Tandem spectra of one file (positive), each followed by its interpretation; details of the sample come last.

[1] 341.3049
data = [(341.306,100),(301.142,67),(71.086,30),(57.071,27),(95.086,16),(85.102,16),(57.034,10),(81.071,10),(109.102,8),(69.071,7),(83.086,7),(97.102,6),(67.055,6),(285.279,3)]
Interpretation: Best ion formula, uncertain: C21H41O3+. May be an in-source fragment. (p = 0.79). tR 14.8 min.
Annotated peaks: 341.306 C21H41O3+ precursor; 285.279 C18H37O2+ (loss of C3H4O); 109.102 C8H13+; 97.102 C7H13+; 95.086 C7H11+; 85.102 C6H13+; 83.086 C6H11+; 81.071 C6H9+; 71.086 C5H11+; 69.071 C5H9+; 67.055 C5H7+; 57.071 C4H9+; 57.034 C3H5O+

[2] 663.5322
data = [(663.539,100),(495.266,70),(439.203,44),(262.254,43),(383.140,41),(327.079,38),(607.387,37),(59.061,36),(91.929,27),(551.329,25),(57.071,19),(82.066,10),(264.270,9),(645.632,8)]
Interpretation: Composition C39H76KO5+; not identified further. This ion alone may not settle the call. Some main peaks are unassigned, so the spectrum may be mixed. tR 14.8 min.

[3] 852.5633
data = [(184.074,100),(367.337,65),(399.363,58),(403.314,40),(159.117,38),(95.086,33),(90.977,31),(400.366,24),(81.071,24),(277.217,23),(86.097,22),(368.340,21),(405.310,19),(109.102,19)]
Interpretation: Fragments with one fitting formula: 109.102 C8H13+, 95.086 C7H11+, 86.097 C5H12N+, 81.071 C6H9+. tR 14.9 min.

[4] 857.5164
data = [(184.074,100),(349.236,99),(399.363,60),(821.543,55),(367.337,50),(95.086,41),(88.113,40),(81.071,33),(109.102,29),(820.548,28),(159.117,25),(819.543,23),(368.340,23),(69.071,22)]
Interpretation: Mass differences fit HCl to 821.543. Fragments with one fitting formula: 109.102 C8H13+, 95.086 C7H11+, 88.113 C5H14N+, 81.071 C6H9+, 69.071 C5H9+. tR 14.9 min.

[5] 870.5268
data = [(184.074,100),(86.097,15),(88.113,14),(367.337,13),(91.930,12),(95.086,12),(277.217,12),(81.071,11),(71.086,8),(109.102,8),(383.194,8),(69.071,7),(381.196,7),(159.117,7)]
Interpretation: Best ion formula, uncertain: C47H78NNaO10P+. This ion alone may not settle the call. (p = 0.52). tR 14.9 min.
Annotated peaks: 159.117 C12H15+; 109.102 C8H13+; 95.086 C7H11+; 88.113 C5H14N+; 86.097 C5H12N+; 81.071 C6H9+; 71.086 C5H11+; 69.071 C5H9+

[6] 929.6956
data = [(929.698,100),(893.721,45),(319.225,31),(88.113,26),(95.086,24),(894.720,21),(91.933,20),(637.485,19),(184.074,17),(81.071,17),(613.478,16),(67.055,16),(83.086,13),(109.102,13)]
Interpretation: Mass differences fit HCl to 893.721. Fragments with one fitting formula: 109.102 C8H13+, 95.086 C7H11+, 88.113 C5H14N+, 83.086 C6H11+, 81.071 C6H9+, 67.055 C5H7+. tR 14.9 min.

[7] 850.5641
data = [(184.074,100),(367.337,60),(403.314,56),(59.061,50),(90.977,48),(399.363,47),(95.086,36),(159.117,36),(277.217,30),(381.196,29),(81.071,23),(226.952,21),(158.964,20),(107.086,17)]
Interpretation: Best ion formula, uncertain: C45H82NNaO10P+. This ion alone may not settle the call. (p = 0.53). tR 14.9 min.
Annotated peaks: 159.117 C12H15+; 107.086 C8H11+; 95.086 C7H11+; 81.071 C6H9+

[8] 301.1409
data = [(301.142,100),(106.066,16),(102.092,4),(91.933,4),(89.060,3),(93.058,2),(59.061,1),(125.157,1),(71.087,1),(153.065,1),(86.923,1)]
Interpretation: Best ion formula, uncertain: C16H22NaO4+. This scan alone may not settle the call. tR 14.9 min.

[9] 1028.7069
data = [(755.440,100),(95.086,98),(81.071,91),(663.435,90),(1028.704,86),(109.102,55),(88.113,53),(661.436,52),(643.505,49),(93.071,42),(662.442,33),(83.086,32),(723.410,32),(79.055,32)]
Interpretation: Fragments with one fitting formula: 109.102 C8H13+, 95.086 C7H11+, 93.071 C7H9+, 88.113 C5H14N+, 83.086 C6H11+, 81.071 C6H9+, 79.055 C6H7+. tR 14.9 min.

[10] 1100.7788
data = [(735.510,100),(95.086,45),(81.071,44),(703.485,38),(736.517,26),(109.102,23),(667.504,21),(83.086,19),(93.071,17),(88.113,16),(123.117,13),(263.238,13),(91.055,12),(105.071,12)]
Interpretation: Fragments with one fitting formula: 123.117 C9H15+, 109.102 C8H13+, 105.071 C8H9+, 95.086 C7H11+, 93.071 C7H9+, 91.055 C7H7+, 88.113 C5H14N+, 83.086 C6H11+, 81.071 C6H9+. tR 14.9 min.

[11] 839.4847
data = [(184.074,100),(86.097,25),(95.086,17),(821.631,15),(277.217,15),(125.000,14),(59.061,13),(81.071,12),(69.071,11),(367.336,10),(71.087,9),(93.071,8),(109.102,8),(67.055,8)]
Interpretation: Fragments with one fitting formula: 109.102 C8H13+, 95.086 C7H11+, 93.071 C7H9+, 86.097 C5H12N+, 81.071 C6H9+, 71.087 C5H11+, 69.071 C5H9+, 67.055 C5H7+, 59.061 C2H7N2+. tR 14.9 min.

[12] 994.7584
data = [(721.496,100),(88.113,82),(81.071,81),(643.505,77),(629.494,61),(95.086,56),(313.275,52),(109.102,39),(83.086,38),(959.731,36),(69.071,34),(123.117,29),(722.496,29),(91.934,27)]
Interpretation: Mass differences fit H2O + NH3 to 959.731. Fragments with one fitting formula: 123.117 C9H15+, 109.102 C8H13+, 95.086 C7H11+, 88.113 C5H14N+, 83.086 C6H11+, 81.071 C6H9+, 69.071 C5H9+. tR 14.9 min.

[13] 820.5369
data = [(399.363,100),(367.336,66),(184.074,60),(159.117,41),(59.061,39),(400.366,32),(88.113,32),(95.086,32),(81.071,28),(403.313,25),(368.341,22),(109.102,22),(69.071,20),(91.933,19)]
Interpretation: Fragments with one fitting formula: 109.102 C8H13+, 95.086 C7H11+, 88.113 C5H14N+, 81.071 C6H9+, 69.071 C5H9+, 59.061 C2H7N2+. tR 14.9 min.

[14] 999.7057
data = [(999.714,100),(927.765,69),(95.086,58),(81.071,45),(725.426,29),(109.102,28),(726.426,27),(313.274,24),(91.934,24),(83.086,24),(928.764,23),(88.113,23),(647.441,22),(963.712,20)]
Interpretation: Fragments with one fitting formula: 109.102 C8H13+, 95.086 C7H11+, 88.113 C5H14N+, 83.086 C6H11+, 81.071 C6H9+. tR 14.9 min.

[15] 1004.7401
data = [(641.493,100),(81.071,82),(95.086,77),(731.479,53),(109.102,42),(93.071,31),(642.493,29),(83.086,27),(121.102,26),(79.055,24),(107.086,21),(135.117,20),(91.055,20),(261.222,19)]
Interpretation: Fragments with one fitting formula: 135.117 C10H15+, 121.102 C9H13+, 109.102 C8H13+, 107.086 C8H11+, 95.086 C7H11+, 93.071 C7H9+, 91.055 C7H7+, 83.086 C6H11+, 81.071 C6H9+, 79.055 C6H7+. tR 14.9 min.

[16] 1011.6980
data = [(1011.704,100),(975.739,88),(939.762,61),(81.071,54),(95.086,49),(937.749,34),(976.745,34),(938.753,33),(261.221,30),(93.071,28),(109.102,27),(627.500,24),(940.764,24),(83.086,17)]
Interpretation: Fragments with one fitting formula: 109.102 C8H13+, 95.086 C7H11+, 93.071 C7H9+, 83.086 C6H11+, 81.071 C6H9+. tR 14.9 min.

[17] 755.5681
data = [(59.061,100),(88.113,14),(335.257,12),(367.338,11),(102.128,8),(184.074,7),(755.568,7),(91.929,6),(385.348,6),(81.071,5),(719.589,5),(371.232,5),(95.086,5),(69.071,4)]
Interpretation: Fragments with one fitting formula: 102.128 C6H16N+, 88.113 C5H14N+, 81.071 C6H9+, 59.061 C2H7N2+. Ranked ion formulas (unconfirmed): C42H80N2O7P+, score 0.10. tR 15.0 min.

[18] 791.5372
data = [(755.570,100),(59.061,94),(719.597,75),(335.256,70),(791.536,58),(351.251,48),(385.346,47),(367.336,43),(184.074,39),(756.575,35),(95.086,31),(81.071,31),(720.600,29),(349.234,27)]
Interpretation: Fragments with one fitting formula: 95.086 C7H11+, 81.071 C6H9+, 59.061 C2H7N2+. tR 15.0 min.

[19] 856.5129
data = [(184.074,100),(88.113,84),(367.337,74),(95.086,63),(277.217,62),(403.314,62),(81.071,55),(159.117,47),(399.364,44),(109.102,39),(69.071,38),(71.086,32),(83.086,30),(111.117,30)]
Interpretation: Fragments with one fitting formula: 111.117 C8H15+, 109.102 C8H13+, 95.086 C7H11+, 88.113 C5H14N+, 83.086 C6H11+, 81.071 C6H9+, 71.086 C5H11+, 69.071 C5H9+. tR 15.0 min.

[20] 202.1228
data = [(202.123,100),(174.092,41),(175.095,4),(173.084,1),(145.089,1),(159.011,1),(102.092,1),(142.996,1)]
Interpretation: Tentatively 6-ethoxy-2,4-dimethylquinoline, CCOc1ccc2nc(C)cc(C)c2c1 (C13H15NO, [M+H]+). (p = 0.66). tR 15.0 min.
Annotated peaks: 202.123 C13H16NO+ precursor; 174.092 C11H12NO+ (loss of C2H4)
Chance of each structure for C13H15NO [M+H]+: 6-ethoxy-2,4-dimethylquinoline, CCOc1ccc2nc(C)cc(C)c2c1 0.66; other 0.34

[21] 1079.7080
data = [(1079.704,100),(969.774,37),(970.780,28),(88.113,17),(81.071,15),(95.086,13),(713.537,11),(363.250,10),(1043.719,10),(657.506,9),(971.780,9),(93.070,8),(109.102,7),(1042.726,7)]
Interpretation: Fragments with one fitting formula: 109.102 C8H13+, 95.086 C7H11+, 93.070 C7H9+, 88.113 C5H14N+, 81.071 C6H9+. tR 15.0 min.

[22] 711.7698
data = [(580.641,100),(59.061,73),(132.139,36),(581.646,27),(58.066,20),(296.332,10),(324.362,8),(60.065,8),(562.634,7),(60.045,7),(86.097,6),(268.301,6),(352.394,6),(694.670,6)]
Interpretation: Fragments with one fitting formula: 132.139 C7H18NO+, 86.097 C5H12N+, 60.045 C2H6NO+, 59.061 C2H7N2+, 58.066 C3H8N+. tR 15.0 min.

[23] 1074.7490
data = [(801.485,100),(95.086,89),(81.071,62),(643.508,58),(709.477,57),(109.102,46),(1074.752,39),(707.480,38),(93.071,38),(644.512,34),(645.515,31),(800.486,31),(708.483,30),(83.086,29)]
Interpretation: Fragments with one fitting formula: 109.102 C8H13+, 95.086 C7H11+, 93.071 C7H9+, 83.086 C6H11+, 81.071 C6H9+. tR 15.0 min.

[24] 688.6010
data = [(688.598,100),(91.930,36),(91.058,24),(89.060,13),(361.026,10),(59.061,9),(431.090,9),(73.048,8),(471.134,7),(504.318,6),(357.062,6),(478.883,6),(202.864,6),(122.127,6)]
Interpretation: Best ion formula, uncertain: C42H83KNO3+. This ion alone may not settle the call. tR 15.0 min.

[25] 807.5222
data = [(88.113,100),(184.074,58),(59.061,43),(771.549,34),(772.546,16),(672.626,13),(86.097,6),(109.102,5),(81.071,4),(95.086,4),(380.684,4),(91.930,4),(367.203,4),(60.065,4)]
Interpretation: Mass differences fit HCl to 771.549. Fragments with one fitting formula: 88.113 C5H14N+, 86.097 C5H12N+, 59.061 C2H7N2+. tR 15.0 min.

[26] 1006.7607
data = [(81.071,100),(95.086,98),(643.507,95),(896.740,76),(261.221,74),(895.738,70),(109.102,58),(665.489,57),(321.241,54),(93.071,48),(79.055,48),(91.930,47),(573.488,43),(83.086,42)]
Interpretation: Fragments with one fitting formula: 109.102 C8H13+, 95.086 C7H11+, 93.071 C7H9+, 83.086 C6H11+, 81.071 C6H9+, 79.055 C6H7+. tR 15.1 min.

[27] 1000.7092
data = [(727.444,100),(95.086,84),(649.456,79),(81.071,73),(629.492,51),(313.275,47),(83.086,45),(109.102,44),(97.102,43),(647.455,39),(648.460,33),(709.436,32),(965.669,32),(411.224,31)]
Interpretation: Fragments with one fitting formula: 109.102 C8H13+, 97.102 C7H13+, 95.086 C7H11+, 83.086 C6H11+, 81.071 C6H9+. tR 15.1 min.

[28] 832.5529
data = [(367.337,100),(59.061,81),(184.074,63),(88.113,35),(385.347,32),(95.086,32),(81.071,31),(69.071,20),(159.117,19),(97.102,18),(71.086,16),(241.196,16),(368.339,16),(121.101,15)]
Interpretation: Fragments with one fitting formula: 97.102 C7H13+, 95.086 C7H11+, 88.113 C5H14N+, 81.071 C6H9+, 71.086 C5H11+, 69.071 C5H9+, 59.061 C2H7N2+. tR 15.1 min.

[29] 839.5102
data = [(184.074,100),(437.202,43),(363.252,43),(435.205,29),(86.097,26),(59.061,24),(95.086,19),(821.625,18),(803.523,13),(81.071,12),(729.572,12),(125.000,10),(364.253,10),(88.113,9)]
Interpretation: Fragments with one fitting formula: 95.086 C7H11+, 88.113 C5H14N+, 86.097 C5H12N+, 81.071 C6H9+, 59.061 C2H7N2+. tR 15.1 min.

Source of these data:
Sample origin: Homo sapiens
Instrument: Q-Exactive
Preparation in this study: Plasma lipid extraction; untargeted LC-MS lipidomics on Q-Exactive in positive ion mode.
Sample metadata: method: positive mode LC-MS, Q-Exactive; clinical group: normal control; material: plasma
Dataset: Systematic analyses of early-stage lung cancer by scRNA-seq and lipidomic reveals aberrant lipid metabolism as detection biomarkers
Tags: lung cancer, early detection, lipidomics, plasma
